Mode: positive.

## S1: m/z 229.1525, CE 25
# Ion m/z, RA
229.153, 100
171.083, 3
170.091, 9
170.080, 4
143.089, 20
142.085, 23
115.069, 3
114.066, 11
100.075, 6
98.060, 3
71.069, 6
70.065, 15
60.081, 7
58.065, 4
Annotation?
Precursor loses C3H9N to 170.080. By mass alone: 60.081 C3H10N+, 58.065 C3H8N+. Formula: undetermined. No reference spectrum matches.

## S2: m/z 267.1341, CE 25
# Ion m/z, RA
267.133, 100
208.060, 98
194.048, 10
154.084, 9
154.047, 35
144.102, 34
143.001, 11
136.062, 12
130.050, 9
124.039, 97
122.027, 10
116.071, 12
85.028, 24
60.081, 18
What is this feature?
Precursor loses C3H9N to 208.060. By mass alone: 144.102 C7H14NO2+, 136.062 C5H6N5+, 130.050 C5H8NO3+, 124.039 C6H6NO2+, 116.071 C5H10NO2+, 85.028 C4H5O2+, 60.081 C3H10N+. Commonly read as 85.028 (the acylcarnitine marker), though other structures fit. Formula: undetermined. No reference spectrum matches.

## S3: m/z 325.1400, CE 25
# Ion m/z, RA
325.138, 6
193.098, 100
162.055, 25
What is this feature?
Ion formula probably C15H21N2O6+. Estimated probability 0.80.
Fragment ions: 162.055 = C9H8NO2+; 193.098 = C10H13N2O2+; 325.138 = C15H21N2O6+ precursor

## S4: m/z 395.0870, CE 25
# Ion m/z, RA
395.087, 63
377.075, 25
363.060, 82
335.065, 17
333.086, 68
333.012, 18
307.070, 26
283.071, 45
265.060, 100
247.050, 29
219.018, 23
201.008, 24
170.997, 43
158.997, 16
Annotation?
Precursor loses CH4O to 363.060. Formula: undetermined. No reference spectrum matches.

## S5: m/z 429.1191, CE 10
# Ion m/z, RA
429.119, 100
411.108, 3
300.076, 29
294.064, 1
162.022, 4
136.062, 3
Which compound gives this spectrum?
Precursor loses H2O to 411.108, C5H7NO3 to 300.076. By mass alone: 136.062 C5H6N5+. Ranked ion formulas (unconfirmed): C15H21N6O7S+, score 0.43. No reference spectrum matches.

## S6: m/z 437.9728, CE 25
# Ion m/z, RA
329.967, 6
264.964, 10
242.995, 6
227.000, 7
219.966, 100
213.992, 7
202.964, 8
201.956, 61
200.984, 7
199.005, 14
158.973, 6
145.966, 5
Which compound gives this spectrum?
Likely inorganic or metal-containing ion. Estimated probability 0.80.

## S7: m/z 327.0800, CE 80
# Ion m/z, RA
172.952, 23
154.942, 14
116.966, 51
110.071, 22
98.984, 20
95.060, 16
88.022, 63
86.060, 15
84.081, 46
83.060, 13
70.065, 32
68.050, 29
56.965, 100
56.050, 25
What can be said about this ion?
Composition C11H16N2NaO8+; not identified further. This scan alone may not settle the call. Some main peaks are unassigned, so the spectrum may be mixed.

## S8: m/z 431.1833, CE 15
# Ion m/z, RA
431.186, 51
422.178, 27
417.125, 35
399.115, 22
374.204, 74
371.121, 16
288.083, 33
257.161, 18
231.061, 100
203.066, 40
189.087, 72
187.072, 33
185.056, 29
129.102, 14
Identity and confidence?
By mass alone: 129.102 C6H13N2O+. Formula: undetermined. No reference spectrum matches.

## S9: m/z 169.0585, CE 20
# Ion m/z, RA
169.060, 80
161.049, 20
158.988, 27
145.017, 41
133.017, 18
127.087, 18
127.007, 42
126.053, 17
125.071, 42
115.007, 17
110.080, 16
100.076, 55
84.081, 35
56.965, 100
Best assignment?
Ion formula probably C5H10N2NaO3+. The call may need more than this one scan.

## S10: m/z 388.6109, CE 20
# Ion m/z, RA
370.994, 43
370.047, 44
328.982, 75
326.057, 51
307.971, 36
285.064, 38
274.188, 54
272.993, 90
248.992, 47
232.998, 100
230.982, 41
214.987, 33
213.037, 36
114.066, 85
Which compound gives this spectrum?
By mass alone: 114.066 C4H8N3O+. Formula: undetermined. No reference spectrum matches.

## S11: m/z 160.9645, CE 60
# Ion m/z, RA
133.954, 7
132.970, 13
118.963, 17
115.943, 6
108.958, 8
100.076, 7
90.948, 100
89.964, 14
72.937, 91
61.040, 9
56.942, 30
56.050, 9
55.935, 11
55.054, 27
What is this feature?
Likely inorganic or metal-containing ion. Estimated probability 0.80.

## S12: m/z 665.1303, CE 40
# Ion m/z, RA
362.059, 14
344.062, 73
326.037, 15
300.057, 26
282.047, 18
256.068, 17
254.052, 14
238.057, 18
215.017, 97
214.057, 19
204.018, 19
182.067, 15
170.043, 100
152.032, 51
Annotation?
Ion formula probably C22H30N2NaO20+. This scan alone may not settle the call. Estimated probability 0.71.
Fragment ions: 152.032 = C5H7NNaO3+; 170.043 = C5H9NNaO4+; 182.067 = C5H12NO6+; 214.057 = C5H12NO8+; 215.017 = C6H8NaO7+; 238.057 = C7H12NO8+; 254.052 = C7H12NO9+; 300.057 = C8H14NO11+; 326.037 = C9H12NO12+; 344.062 = C13H14NO10+

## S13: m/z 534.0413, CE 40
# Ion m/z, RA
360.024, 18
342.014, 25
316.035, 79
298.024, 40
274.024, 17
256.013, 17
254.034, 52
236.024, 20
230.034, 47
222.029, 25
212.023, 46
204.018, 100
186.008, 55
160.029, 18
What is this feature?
Formula: undetermined. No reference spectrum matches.

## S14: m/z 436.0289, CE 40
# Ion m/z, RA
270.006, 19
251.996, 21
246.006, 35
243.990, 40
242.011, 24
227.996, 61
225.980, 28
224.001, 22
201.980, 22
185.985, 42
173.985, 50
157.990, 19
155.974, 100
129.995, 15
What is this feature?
Ion formula probably C19H16Cl2N3O3S+. Estimated probability 0.54.
Fragment ions: 129.995 = C4H4NO2S+; 246.006 = C11H5ClN3O2+

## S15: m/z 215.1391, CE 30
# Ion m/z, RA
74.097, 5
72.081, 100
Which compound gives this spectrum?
Likely formula C10H18N2O3 ([M+H]+, ion C10H19N2O3+). Estimated probability 0.72.
Fragment ions: 72.081 = C4H10N+; 74.097 = C4H12N+

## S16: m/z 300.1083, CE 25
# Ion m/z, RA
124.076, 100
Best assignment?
Composition C13H18NO7+; not identified further. This scan alone may not settle the call. Estimated probability 0.92.
Fragment ions: 124.076 = C7H10NO+

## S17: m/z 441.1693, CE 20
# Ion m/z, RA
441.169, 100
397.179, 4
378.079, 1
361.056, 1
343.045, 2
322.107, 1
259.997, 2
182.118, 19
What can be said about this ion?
Precursor loses CO2 to 397.179. Ranked ion formulas (unconfirmed): C23H26ClN4O3+, score 0.19. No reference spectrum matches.

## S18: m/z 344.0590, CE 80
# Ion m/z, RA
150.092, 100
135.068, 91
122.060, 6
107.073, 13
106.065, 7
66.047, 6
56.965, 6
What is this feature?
Ranked ion formulas (unconfirmed): C17H14NO5S+, score 0.75; C11H15NNaO10+, score 0.23. Top candidate: [M+H]+ of C17H13NO5S. If C17H14NO5S+: assigned ions: 122.060 C7H8NO+, 106.065 C7H8N+. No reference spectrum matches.

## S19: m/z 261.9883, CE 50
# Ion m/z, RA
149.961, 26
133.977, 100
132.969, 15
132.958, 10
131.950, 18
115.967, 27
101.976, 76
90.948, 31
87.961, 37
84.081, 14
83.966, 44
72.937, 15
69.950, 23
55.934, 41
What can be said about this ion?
Likely inorganic or metal-containing ion. Estimated probability 0.80.

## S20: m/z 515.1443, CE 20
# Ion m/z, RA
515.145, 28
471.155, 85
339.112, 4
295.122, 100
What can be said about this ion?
Precursor loses CO2 to 471.155. Ranked ion formulas (unconfirmed): C20H27N4O10S+, score 0.17. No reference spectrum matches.

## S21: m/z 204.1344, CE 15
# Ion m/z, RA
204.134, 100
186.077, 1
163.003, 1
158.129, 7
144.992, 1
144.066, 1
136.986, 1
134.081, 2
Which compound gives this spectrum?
Likely formula C8H17N3O3 ([M+H]+, ion C8H18N3O3+). Estimated probability 0.77.
Chance of each structure for C8H17N3O3 [M+H]+: 0.20 CN=C(NC)NCCCC(O)C(=O)O (in silico); 0.80 something else
Fragment ions: 134.081 = C5H12NO3+; 144.066 = C6H10NO3+; 158.129 = C7H16N3O+; 204.134 = C8H18N3O3+ precursor

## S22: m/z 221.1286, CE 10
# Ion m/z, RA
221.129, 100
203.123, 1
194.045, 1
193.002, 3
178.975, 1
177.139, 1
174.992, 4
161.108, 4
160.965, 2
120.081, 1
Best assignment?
Composition C12H17N2O2+; not identified further. This scan alone may not settle the call.

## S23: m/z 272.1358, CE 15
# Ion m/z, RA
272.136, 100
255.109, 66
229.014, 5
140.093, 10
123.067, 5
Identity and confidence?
Precursor loses NH3 to 255.109, C5H8O4 to 140.093. Ranked ion formulas (unconfirmed): C10H18N5O4+, score 0.93. Top candidate: [M+H]+ of C10H17N5O4. If C10H18N5O4+: fragment formulas: 255.109 C10H15N4O4+, 140.093 C5H10N5+, 123.067 C5H7N4+. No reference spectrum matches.

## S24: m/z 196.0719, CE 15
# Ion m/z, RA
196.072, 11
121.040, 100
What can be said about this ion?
Likely formula C8H9N3O3 ([M+H]+, ion C8H10N3O3+). Estimated probability 0.88.
Fragment ions: 121.040 = C6H5N2O+; 196.072 = C8H10N3O3+ precursor

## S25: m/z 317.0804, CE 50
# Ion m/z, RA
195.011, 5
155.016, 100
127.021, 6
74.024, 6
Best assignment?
Ranked ion formulas (unconfirmed): C12H17N2O6S+, score 0.69. Top candidate: [M+H]+ of C12H16N2O6S. If C12H17N2O6S+: peaks explained: 195.011 C9H7O3S+, 155.016 C7H7O2S+, 127.021 C6H7OS+, 74.024 C2H4NO2+. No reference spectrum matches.

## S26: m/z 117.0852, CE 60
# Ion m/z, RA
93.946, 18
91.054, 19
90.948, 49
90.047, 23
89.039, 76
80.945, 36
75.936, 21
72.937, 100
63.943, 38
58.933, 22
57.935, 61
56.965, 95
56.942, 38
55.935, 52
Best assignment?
Formula: undetermined. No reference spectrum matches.

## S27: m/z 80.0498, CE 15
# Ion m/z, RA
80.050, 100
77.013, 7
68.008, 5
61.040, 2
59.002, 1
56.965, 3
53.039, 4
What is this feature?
Ion formula probably C5H6N+. This scan alone may not settle the call.

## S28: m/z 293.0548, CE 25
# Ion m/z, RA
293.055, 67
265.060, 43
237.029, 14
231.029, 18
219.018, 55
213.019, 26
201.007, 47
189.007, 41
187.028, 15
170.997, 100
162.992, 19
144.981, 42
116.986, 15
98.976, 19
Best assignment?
Likely metal adduct ion. Estimated probability 0.63.

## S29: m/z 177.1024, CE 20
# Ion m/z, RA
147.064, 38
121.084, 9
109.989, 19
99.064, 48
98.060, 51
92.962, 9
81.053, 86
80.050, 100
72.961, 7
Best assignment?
Likely cotinine, CN1C(=O)CCC1c1cccnc1 (C10H12N2O, [M+H]+). Some main peaks are unassigned, so the spectrum may be mixed.

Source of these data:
Source given for the study: Homo sapiens
Project: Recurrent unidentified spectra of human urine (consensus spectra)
